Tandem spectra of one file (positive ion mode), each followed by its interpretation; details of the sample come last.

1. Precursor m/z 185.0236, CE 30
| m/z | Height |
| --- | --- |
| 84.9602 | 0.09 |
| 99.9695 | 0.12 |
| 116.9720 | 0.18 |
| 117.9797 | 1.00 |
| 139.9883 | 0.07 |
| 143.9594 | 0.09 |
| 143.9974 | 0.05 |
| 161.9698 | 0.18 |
Reads as inorganic or metal-containing ion. A better scan would help confirm this. Confidence 0.78. The spectrum may be mixed. Elutes at 1349 s.

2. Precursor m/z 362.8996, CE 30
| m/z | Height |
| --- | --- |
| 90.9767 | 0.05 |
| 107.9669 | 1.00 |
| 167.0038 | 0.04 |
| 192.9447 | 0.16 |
Reads as salt cluster ion (N4O12Na5+). Confidence 0.96. Elutes at 1349 s.

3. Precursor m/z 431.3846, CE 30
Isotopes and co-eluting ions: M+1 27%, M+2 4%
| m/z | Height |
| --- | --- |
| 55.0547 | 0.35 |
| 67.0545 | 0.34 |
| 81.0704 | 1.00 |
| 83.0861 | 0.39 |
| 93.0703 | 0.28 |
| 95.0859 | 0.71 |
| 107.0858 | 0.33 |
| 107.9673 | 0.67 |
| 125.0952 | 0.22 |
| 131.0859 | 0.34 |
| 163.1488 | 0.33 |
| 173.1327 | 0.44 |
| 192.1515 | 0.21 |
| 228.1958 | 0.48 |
Fragments with one fitting formula: 173.1327 C13H17+, 131.0859 C10H11+, 107.0858 C8H11+, 95.0859 C7H11+, 83.0861 C6H11+, 81.0704 C6H9+, 67.0545 C5H7+, 55.0547 C4H7+. Elutes at 1349 s.

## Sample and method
MS platform: Thermo Q Exactive Orbitrap
Run type: pooled QC
This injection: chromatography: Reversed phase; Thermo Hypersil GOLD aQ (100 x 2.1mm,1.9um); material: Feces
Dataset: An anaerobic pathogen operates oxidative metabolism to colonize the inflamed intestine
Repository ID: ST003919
